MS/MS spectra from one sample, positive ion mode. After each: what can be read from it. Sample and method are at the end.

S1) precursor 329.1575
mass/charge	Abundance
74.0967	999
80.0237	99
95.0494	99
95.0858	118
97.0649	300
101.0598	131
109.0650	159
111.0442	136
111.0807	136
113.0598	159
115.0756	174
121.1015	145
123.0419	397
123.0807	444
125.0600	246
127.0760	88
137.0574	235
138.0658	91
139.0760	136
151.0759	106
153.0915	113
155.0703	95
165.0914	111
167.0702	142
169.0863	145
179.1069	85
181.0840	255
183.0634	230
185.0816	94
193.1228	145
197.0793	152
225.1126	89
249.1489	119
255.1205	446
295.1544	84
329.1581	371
Best ion formula, uncertain: C14H26NaO7+. A better scan would help confirm this. Retention time: 162 s.
Peak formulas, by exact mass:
95.0494 C6H7O+
95.0858 C7H11+
97.0649 C6H9O+
101.0598 C5H9O2+
109.0650 C7H9O+
111.0442 C6H7O2+
111.0807 C7H11O+
113.0598 C6H9O2+
115.0756 C6H11O2+
123.0419 C5H8NaO2+
125.0600 C7H9O2+
127.0760 C7H11O2+
137.0574 C6H10NaO2+
139.0760 C8H11O2+
151.0759 C9H11O2+
153.0915 C9H13O2+
155.0703 C8H11O3+
165.0914 C10H13O2+
167.0702 C9H11O3+
169.0863 C9H13O3+
179.1069 C11H15O2+
181.0840 C8H14NaO3+
183.0634 C7H12NaO4+
185.0816 C9H13O4+
193.1228 C12H17O2+
197.0793 C8H14NaO4+
225.1126 C12H17O4+
255.1205 C11H20NaO5+ loss of C3H6O2
329.1581 precursor

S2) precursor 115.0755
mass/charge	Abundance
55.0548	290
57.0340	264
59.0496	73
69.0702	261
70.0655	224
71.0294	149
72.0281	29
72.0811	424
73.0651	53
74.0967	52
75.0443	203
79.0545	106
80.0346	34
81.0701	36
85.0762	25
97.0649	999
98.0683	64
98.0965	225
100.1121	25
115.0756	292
Losses from the precursor: H2O to 97.0649, 2 H2O to 79.0545, CH2O2 to 69.0702, C2H4O2 to 55.0548. By mass alone: 97.0649 C6H9O+, 75.0443 C3H7O2+, 73.0651 C4H9O+, 70.0655 C4H8N+, 69.0702 C5H9+, 59.0496 C3H7O+, 57.0340 C3H5O+, 55.0548 C4H7+. No formula scored well. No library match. Retention time: 163 s.

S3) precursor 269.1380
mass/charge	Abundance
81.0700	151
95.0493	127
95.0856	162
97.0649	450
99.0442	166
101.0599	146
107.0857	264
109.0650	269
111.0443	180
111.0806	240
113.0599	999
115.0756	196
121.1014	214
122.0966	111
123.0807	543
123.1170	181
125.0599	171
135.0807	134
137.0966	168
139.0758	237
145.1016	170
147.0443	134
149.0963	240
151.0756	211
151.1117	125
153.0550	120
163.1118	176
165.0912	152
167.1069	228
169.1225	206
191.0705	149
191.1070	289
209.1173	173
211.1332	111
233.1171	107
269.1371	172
Best ion formula, uncertain: C14H21O5+. A better scan would help confirm this. Retention time: 164 s.
Peak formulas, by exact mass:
81.0700 C6H9+
95.0493 C6H7O+
95.0856 C7H11+
97.0649 C6H9O+
99.0442 C5H7O2+
101.0599 C5H9O2+
107.0857 C8H11+
109.0650 C7H9O+
111.0443 C6H7O2+
111.0806 C7H11O+
113.0599 C6H9O2+
115.0756 C6H11O2+
123.1170 C9H15+
125.0599 C7H9O2+
135.0807 C9H11O+
139.0758 C8H11O2+
145.1016 C11H13+
147.0443 C9H7O2+
149.0963 C10H13O+
151.0756 C9H11O2+
151.1117 C10H15O+
153.0550 C8H9O3+
163.1118 C11H15O+
165.0912 C10H13O2+
167.1069 C10H15O2+
169.1225 C10H17O2+
191.0705 C11H11O3+ loss of C3H10O2
191.1070 C12H15O2+ loss of C2H6O3
209.1173 C12H17O3+ loss of C2H4O2
211.1332 C12H19O3+ loss of C2H2O2
233.1171 C14H17O3+ loss of 2 H2O
269.1371 precursor

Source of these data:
Organism: Mus musculus
Acquired on: Q Exactive
Treatment: mono-colonized with Prevotella copri
Material: feces
Project: Mono-Colonized GF Reporter Mice
